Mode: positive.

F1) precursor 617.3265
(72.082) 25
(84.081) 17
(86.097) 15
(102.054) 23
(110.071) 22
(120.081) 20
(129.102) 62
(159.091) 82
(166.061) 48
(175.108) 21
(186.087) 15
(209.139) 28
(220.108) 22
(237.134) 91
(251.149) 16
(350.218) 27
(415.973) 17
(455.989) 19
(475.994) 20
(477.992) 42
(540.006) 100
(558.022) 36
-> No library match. No formula scored well. Fragments with one fitting formula: 120.081 C8H10N+, 102.054 C4H8NO2+, 86.097 C5H12N+, 84.081 C5H10N+, 72.082 C4H10N+. Often a marker: 120.081 (phenylalanine immonium), 84.081 (lysine or pipecolate immonium); isomers are possible. RT 3.6 min.

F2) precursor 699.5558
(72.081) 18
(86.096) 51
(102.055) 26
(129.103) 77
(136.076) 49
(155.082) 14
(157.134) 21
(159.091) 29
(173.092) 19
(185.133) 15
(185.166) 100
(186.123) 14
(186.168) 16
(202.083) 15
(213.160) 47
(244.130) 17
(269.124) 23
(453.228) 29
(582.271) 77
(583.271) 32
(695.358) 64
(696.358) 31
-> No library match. No formula scored well. Fragments with one fitting formula: 102.055 C4H8NO2+, 86.096 C5H12N+, 72.081 C4H10N+. Often a marker: 86.096 (leucine or isoleucine immonium); isomers are possible. RT 3.7 min.

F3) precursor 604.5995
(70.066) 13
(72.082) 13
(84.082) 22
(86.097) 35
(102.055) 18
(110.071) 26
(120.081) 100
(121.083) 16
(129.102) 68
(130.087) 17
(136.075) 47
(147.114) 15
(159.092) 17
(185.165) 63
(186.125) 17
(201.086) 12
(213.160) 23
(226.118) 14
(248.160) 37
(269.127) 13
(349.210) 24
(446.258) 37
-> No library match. No formula scored well. Fragments with one fitting formula: 120.081 C8H10N+, 102.055 C4H8NO2+, 86.097 C5H12N+, 84.082 C5H10N+, 72.082 C4H10N+, 70.066 C4H8N+. Often a marker: 120.081 (phenylalanine immonium), 86.097 (leucine or isoleucine immonium), 84.082 (lysine or pipecolate immonium); isomers are possible. RT 4.0 min.

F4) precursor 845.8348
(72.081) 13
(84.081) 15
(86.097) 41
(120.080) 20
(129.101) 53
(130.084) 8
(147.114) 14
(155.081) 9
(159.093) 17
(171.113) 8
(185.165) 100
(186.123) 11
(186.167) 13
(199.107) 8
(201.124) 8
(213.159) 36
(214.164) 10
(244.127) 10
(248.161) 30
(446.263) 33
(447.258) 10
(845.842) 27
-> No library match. No formula scored well. Fragments with one fitting formula: 86.097 C5H12N+, 84.081 C5H10N+, 72.081 C4H10N+. Often a marker: 86.097 (leucine or isoleucine immonium), 84.081 (lysine or pipecolate immonium); isomers are possible. RT 4.0 min.

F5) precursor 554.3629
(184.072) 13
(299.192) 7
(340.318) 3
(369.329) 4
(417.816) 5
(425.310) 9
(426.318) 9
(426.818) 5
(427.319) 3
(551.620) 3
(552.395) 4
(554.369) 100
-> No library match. Ranked ion formulas (unconfirmed): C30H53NO6P+ (68% of fragment height). RT 7.8 min.

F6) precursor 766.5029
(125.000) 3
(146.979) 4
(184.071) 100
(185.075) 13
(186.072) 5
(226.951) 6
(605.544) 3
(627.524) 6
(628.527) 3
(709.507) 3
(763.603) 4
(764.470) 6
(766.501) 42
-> Likely formula C42H72NO9P ([M+H]+, ion C42H73NO9P+). Confidence 0.76. RT 8.1 min.

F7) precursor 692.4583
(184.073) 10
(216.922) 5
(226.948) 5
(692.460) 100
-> Ion formula probably C39H67NO7P+. Likely class: Glycerophospholipids. A better scan would help confirm this. Confidence 0.88. RT 8.7 min.

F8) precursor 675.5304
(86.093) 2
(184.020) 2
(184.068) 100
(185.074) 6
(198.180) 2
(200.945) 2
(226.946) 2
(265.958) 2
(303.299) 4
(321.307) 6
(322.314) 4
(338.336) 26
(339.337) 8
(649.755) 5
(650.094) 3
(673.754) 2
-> Ion formula probably C40H76KO5+. Another ion of the same compound would help confirm this. Much of the strong signal is not assigned to this ion. RT 9.2 min.

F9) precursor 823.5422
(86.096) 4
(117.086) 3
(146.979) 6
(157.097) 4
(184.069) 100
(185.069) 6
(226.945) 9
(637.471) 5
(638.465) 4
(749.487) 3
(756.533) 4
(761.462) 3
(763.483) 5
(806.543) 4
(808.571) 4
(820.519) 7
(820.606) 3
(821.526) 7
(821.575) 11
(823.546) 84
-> Ion formula probably C44H81NaO10P+. Another ion of the same compound would help confirm this. Confidence 0.65. RT 9.2 min.

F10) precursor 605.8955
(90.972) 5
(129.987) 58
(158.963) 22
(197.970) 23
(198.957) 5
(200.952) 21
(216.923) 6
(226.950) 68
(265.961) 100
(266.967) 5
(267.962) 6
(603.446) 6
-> Reads as inorganic or metal-containing ion. Confidence 0.80. RT 12.0 min.

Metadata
Source: Mus musculus
Instrument: impact
Preparation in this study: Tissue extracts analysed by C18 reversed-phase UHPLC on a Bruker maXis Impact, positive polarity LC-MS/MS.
Method: C18 RP-UHPLC positive maXis Impact
Material: vagina
